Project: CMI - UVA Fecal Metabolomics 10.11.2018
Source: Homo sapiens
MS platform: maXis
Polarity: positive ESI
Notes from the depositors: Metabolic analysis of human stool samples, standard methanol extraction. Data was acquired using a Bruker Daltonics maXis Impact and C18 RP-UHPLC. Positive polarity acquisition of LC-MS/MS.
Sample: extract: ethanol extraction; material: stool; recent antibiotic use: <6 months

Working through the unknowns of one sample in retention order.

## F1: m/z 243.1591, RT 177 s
> 83.085 14.5 [C6H11+]
> 93.070 11.4 [C7H9+]
> 97.101 37.7 [C7H13+]
> 107.086 21.4
> 121.064 100.0 [C8H9O+]
> 124.112 19.1
> 125.095 28.6 [C8H13O+]
> 135.079 12.7
> 143.107 14.7 [C8H15O2+]
> 151.112 13.4 [C10H15O+]
> 153.091 11.7 [C9H13O2+]
> 171.102 14.0 [C9H15O3+]
> 189.111 37.8 [C9H17O4+]
> 227.126 19.7
Assignment: Best ion formula, uncertain: C13H23O4+. Estimated probability 0.85.
Chance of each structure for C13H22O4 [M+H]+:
  1,6-dioxacyclopentadecane-7,15-dione, O=C1CCCCCCCC(=O)OCCCCO1: 0.13
  CC=CCOC(=O)CCCCCCCC(=O)O (in silico): 0.03
  none of these: 0.84

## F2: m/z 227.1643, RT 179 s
> 98.974 20.1
> 99.043 25.3 [C5H7O2+]
> 99.081 18.6 [C6H11O+]
> 107.084 21.3 [C8H11+]
> 109.101 72.5 [C8H13+]
> 123.080 37.8 [C8H11O+]
> 125.095 34.6 [C8H13O+]
> 127.111 44.9 [C8H15O+]
> 151.111 81.7 [C10H15O+]
> 167.144 23.5 [C11H19O+]
> 169.121 22.1 [C10H17O2+]
> 191.143 46.4 [C13H19O+]
> 209.154 100.0 [C13H21O2+]
> 215.094 18.2
Assignment: Likely formula C13H22O3 ([M+H]+, ion C13H23O3+). Estimated probability 0.89.
Chance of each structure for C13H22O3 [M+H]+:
  6,6-dimethyl-2,5,10-undecanetrione, CC(=O)CCCC(C)(C)C(=O)CCC(C)=O: 0.19
  none of these: 0.81

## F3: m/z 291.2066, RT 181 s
> 117.057 11.8 [C8H7N+•]
> 132.080 14.3 [C9H10N+]
> 133.086 6.2
> 134.096 8.1 [C9H12N+]
> 152.106 5.8
> 160.076 19.8 [C10H10NO+]
> 170.118 100.0 [C9H16NO2+]
> 171.121 14.9
> 178.086 53.8 [C10H12NO2+]
> 179.089 6.5
> 210.152 5.0
> 274.189 4.6
> 291.202 4.5
Assignment: Best ion formula, uncertain: C17H27N2O2+. Estimated probability 0.81.

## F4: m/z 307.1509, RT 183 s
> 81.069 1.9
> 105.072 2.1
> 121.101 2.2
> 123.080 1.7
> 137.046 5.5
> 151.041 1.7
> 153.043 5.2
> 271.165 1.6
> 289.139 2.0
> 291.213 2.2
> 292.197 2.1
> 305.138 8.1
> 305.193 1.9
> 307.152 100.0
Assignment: Best ion formula, uncertain: C15H24NaO5+. This scan alone may not settle the call.

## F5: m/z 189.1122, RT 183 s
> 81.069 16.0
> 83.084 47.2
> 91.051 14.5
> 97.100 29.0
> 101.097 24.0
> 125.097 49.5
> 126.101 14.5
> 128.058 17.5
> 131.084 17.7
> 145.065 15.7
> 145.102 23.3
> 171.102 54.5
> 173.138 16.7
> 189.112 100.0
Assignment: Composition C9H17O4+; not identified further.

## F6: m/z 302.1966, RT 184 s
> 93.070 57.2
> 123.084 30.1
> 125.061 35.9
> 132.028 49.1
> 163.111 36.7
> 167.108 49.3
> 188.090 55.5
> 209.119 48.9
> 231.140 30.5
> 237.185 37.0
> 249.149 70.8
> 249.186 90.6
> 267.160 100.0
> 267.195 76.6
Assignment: Best ion formula, uncertain: C15H28NO5+.

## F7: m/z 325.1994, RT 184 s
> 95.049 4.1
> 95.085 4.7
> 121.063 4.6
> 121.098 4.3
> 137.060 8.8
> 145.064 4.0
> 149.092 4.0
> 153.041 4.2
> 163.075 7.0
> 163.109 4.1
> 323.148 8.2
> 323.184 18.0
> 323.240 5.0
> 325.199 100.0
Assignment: By mass alone: 149.092 C5H13N2O3+, 137.060 C8H9O2+, 95.085 C7H11+, 95.049 C6H7O+. No formula scored well. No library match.

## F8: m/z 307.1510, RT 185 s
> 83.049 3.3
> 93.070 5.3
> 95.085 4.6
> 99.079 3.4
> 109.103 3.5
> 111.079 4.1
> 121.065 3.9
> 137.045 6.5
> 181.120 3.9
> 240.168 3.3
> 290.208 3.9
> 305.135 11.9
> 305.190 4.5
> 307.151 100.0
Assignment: Best ion formula, uncertain: C15H24NaO5+. This scan alone may not settle the call.

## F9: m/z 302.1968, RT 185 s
> 86.023 15.3 [C3H4NO2+]
> 96.080 20.2 [C6H10N+]
> 97.065 29.2 [C6H9O+]
> 115.077 17.2
> 123.081 22.2 [C8H11O+]
> 132.027 35.6
> 142.086 48.7 [C7H12NO2+]
> 163.113 17.8
> 188.092 100.0 [C8H14NO4+]
> 249.148 17.9 [C15H21O3+]
> 249.185 34.6
> 256.191 56.9 [C14H26NO3+]
> 267.159 42.1 [C15H23O4+]
> 267.199 32.3
Assignment: Best ion formula, uncertain: C15H28NO5+. Estimated probability 0.68.

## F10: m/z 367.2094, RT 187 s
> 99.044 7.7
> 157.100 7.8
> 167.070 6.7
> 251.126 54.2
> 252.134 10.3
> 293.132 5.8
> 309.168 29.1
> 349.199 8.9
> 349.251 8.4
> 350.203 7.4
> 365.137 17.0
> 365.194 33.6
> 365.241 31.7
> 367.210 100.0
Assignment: Best ion formula, uncertain: C18H32NaO6+.

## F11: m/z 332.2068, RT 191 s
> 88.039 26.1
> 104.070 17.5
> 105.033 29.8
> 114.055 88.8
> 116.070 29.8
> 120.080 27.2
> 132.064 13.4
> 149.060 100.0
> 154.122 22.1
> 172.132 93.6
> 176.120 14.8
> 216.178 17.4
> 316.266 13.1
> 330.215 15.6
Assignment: Candidate ion formulas, none certain: C16H30NO6+ 0.80. Under C16H30NO6+: main product ions: 172.132 C9H18NO2+, 154.122 C9H16NO+, 149.060 C9H9O2+, 120.080 C8H10N+, 116.070 C5H10NO2+, 114.055 C5H8NO2+, 105.033 C7H5O+, 104.070 C4H10NO2+, 88.039 C3H6NO2+. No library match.

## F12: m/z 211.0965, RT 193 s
> 99.043 4.1 [C5H7O2+]
> 105.033 98.4 [C7H5O+ benzoyl]
> 106.037 9.3
> 134.107 5.4
> 135.116 5.2
> 149.059 100.0 [C9H9O2+ (*CCOC(=O)c1ccccc1)]
> 150.064 4.9
> 166.129 7.5
> 174.138 4.0
Assignment: [M+H]+ of C11H14O4, probably 2-(2-Hydroxyethoxy)ethyl benzoate, O=C(OCCOCCO)c1ccccc1. Likely class: Benzene and substituted derivatives. This scan alone may not settle the call. Estimated probability 0.77.
Chance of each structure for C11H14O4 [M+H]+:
  2-(2-Hydroxyethoxy)ethyl benzoate, O=C(OCCOCCO)c1ccccc1: 0.77
  none of these: 0.23

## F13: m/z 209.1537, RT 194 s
> 93.070 18.3 [C7H9+]
> 95.049 9.2 [C6H7O+]
> 99.045 26.3 [C5H7O2+]
> 99.079 15.7
> 105.033 83.0 [C7H5O+]
> 107.085 9.5 [C8H11+]
> 109.101 19.8 [C8H13+]
> 133.103 9.0
> 149.060 100.0
> 149.131 14.4
> 153.091 21.2 [C9H13O2+]
> 154.097 9.3
> 165.127 44.5 [C11H17O+]
> 209.154 65.1 [C13H21O2+ precursor]
Assignment: Likely formula C13H20O2 ([M+H]+, ion C13H21O2+). This scan alone may not settle the call. Estimated probability 0.79.
Chance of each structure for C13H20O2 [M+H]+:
  CC(=O)C=CC12OC1(C)CCCC2(C)C: 0.11
  CC1=CC(=O)CC(C)(C)C1C=CC(C)O: 0.06
  none of these: 0.83

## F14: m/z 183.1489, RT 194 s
> 81.031 9.3
> 85.066 8.8
> 123.111 7.7
> 133.102 11.6
> 137.091 8.8
> 137.134 10.0
> 141.955 16.2
> 151.072 17.7
> 156.139 100.0 [C9H18NO+]
> 164.054 9.1
> 165.091 17.3
> 167.106 9.3
> 181.076 10.0
> 183.150 26.0 [C10H19N2O+ precursor]
Assignment: Best ion formula, uncertain: C10H19N2O+. Estimated probability 0.61.

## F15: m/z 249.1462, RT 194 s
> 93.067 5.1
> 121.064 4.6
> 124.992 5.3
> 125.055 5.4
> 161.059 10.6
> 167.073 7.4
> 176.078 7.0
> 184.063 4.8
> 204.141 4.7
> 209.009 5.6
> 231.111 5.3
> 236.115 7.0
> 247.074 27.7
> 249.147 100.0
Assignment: By mass alone: 121.064 C8H9O+. No formula scored well. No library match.
